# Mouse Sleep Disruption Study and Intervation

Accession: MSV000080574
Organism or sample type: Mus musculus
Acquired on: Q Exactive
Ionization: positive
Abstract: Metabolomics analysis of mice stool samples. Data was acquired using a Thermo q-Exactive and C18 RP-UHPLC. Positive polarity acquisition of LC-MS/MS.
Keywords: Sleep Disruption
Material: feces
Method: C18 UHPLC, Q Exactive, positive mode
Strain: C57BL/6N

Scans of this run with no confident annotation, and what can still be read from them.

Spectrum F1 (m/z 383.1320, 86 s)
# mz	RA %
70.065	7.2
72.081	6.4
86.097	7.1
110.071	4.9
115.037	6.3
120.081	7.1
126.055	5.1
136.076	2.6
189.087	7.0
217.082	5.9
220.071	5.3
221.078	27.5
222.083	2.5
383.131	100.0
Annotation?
Losses from the precursor: C6H10O5 to 221.078. Small ions: 120.081 C8H10N+, 86.097 C5H12N+, 70.065 C4H8N+. Often a marker: 120.081 (phenylalanine immonium), 86.097 (leucine or isoleucine immonium), 70.065 (proline immonium); isomers are possible. Formula: undetermined. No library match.

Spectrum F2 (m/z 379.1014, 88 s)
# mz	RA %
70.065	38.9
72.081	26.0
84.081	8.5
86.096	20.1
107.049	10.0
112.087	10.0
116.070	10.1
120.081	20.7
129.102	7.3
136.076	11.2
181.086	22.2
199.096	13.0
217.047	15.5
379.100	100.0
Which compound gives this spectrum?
Losses from the precursor: C6H10O5 to 217.047. Small ions: 120.081 C8H10N+, 72.081 C4H10N+, 70.065 C4H8N+. Often a marker: 120.081 (phenylalanine immonium), 70.065 (proline immonium); isomers are possible. Candidate ion formulas, none certain: C12H20N4O8P+ (score 0.19, explains 96%). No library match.

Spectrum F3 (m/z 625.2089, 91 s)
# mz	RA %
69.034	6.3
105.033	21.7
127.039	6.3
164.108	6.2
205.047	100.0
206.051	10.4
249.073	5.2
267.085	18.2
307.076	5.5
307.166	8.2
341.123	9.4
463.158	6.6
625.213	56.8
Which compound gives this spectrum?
Small ions: 164.108 C10H14NO+, 127.039 C6H7O3+. Formula: undetermined. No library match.

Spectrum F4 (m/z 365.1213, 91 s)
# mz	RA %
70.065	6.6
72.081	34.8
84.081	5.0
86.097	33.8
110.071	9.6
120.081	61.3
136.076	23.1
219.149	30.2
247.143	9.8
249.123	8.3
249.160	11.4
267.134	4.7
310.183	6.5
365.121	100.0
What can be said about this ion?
Small ions: 120.081 C8H10N+, 86.097 C5H12N+, 72.081 C4H10N+. Often a marker: 120.081 (phenylalanine immonium), 86.097 (leucine or isoleucine immonium); isomers are possible. Formula: undetermined. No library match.

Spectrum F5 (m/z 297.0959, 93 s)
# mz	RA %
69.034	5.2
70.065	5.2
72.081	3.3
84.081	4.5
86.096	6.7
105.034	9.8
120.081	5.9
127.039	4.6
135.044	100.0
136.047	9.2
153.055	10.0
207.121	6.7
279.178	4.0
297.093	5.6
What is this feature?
Losses from the precursor: C6H10O5 to 135.044. Small ions: 120.081 C8H10N+, 86.096 C5H12N+, 69.034 C4H5O+. Formula: undetermined. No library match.

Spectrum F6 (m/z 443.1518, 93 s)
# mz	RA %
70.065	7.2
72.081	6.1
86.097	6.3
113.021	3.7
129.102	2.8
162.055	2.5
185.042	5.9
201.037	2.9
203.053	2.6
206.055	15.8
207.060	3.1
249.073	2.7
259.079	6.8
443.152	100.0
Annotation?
Small ions: 86.097 C5H12N+, 72.081 C4H10N+, 70.065 C4H8N+. Often a marker: 86.097 (leucine or isoleucine immonium), 70.065 (proline immonium); isomers are possible. Formula: undetermined. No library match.

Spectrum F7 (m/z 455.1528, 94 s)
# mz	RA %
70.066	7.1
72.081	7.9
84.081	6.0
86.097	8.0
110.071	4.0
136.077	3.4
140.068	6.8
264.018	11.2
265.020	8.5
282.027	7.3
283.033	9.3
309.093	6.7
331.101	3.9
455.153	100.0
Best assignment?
Small ions: 86.097 C5H12N+, 72.081 C4H10N+, 70.066 C4H8N+. Often a marker: 86.097 (leucine or isoleucine immonium), 70.066 (proline immonium); isomers are possible. Formula: undetermined. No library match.

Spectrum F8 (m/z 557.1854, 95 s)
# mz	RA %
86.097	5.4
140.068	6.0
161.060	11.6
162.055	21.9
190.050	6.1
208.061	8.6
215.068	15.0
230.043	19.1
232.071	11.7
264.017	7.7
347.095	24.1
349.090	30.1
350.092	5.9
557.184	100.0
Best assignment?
Small ions: 86.097 C5H12N+. Often a marker: 86.097 (leucine or isoleucine immonium); isomers are possible. Formula: undetermined. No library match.
